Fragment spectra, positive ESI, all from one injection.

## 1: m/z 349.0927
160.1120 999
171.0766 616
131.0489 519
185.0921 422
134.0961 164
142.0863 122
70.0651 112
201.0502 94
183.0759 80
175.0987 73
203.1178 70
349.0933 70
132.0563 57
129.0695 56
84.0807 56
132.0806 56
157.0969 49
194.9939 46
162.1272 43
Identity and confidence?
Small ions: 171.0766 C7H11N2O3+, 160.1120 C11H14N+, 142.0863 C7H12NO2+, 134.0961 C9H12N+, 132.0806 C9H10N+, 129.0695 C10H9+, 84.0807 C5H10N+, 70.0651 C4H8N+. Candidate ion formulas, none certain: C9H23N2O8P2+ (93% of fragment height). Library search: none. RT 169 s.

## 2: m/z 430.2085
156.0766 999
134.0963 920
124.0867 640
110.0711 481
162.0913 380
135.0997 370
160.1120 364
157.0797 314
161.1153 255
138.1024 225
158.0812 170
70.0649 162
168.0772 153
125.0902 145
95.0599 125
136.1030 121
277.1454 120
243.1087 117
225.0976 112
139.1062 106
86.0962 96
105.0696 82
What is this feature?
Small ions: 160.1120 C11H14N+, 158.0812 C7H12NO3+, 156.0766 C6H10N3O2+, 138.1024 C7H12N3+, 134.0963 C9H12N+, 124.0867 C6H10N3+, 110.0711 C5H8N3+, 105.0696 C8H9+, 95.0599 C5H7N2+, 86.0962 C5H12N+, 70.0649 C4H8N+. Candidate ion formulas, none certain: C21H28N5O5+ (85% of fragment height). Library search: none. RT 169 s.

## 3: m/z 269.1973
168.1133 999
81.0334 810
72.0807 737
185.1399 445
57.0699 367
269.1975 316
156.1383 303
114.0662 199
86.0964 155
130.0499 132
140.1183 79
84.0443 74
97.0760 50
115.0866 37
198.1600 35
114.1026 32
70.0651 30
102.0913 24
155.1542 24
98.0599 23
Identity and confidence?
Small ions: 156.1383 C9H18NO+, 140.1183 C7H14N3+, 114.0662 C4H8N3O+, 97.0760 C5H9N2+, 86.0964 C5H12N+, 84.0443 C4H6NO+, 72.0807 C4H10N+, 57.0699 C4H9+. Candidate ion formulas, none certain: C13H25N4O2+ (95% of fragment height). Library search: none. RT 171 s.

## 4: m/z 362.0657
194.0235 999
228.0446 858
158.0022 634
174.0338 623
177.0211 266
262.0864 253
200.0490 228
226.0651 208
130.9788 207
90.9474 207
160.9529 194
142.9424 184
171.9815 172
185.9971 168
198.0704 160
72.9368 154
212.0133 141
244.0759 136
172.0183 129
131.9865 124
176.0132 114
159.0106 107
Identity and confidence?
Probably not a sample metabolite as such: iron adduct ion, FeC13H22O8+. RT 173 s.

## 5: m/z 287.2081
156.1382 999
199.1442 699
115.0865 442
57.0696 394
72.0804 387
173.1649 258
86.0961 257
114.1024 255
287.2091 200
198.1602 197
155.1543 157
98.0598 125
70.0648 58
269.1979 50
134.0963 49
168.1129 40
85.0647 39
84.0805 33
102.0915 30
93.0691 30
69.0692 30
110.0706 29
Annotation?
Tentative composition C13H27N4O3+. RT 174 s.
Assigned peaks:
287.2091: C13H27N4O3+ (precursor)
199.1442: C10H19N2O2+ loss of C3H8N2O
198.1602: C10H20N3O+ loss of C3H7NO2
173.1649: C9H21N2O+
156.1382: C9H18NO+
155.1543: C9H19N2+
134.0963: C9H12N+
115.0865: C5H11N2O+
114.1024: C5H12N3+
98.0598: C5H8NO+
86.0961: C5H12N+
72.0804: C4H10N+
70.0648: C4H8N+
57.0696: C4H9+

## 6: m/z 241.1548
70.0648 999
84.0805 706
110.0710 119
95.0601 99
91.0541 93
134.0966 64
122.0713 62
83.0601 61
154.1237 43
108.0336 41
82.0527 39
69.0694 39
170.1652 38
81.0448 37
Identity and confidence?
Tentative composition C12H21N2O3+. RT 175 s.
Assigned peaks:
134.0966: C9H12N+
95.0601: C5H7N2+
91.0541: C7H7+
84.0805: C5H10N+
83.0601: C4H7N2+
70.0648: C4H8N+

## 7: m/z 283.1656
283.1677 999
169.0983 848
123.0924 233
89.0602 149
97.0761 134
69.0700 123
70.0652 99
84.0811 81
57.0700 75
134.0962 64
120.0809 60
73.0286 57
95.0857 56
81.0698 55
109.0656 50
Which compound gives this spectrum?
Small ions: 134.0962 C9H12N+, 120.0809 C8H10N+, 97.0761 C5H9N2+, 95.0857 C7H11+, 89.0602 C4H9O2+, 84.0811 C5H10N+, 81.0698 C6H9+, 73.0286 C3H5O2+, 70.0652 C4H8N+, 69.0700 C5H9+, 57.0700 C4H9+. No confident formula. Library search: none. RT 180 s.

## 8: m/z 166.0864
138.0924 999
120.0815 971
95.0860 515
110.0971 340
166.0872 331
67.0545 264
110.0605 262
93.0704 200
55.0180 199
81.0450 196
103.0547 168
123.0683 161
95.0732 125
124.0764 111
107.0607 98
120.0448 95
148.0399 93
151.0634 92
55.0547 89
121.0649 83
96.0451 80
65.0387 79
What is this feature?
Composition C9H12NO2+; not identified further. May be an in-source fragment. RT 181 s.
Assigned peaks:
166.0872: C9H12NO2+ (precursor)
124.0764: C7H10NO+ loss of C2H2O
123.0683: C7H9NO+•
121.0649: C8H9O+ loss of CH3NO
120.0815: C8H10N+ loss of CH2O2
120.0448: C7H6NO+ loss of C2H6O
110.0971: C7H12N+ loss of C2O2
110.0605: C6H8NO+ loss of C3H4O
103.0547: C8H7+ loss of CH5NO2
96.0451: C5H6NO+ loss of C4H6O
95.0860: C7H11+ loss of C2HNO2
93.0704: C7H9+ loss of C2H3NO2
67.0545: C5H7+ loss of C4H5NO2
65.0387: C5H5+
55.0547: C4H7+
55.0180: C3H3O+

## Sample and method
Species: Amycolatopsis japonicum
Instrument: Orbitrap ID-X
Preparation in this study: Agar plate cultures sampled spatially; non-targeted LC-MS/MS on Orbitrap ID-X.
This injection: setting: agar plate; genotype: EDDS gene deletion mutant
Title: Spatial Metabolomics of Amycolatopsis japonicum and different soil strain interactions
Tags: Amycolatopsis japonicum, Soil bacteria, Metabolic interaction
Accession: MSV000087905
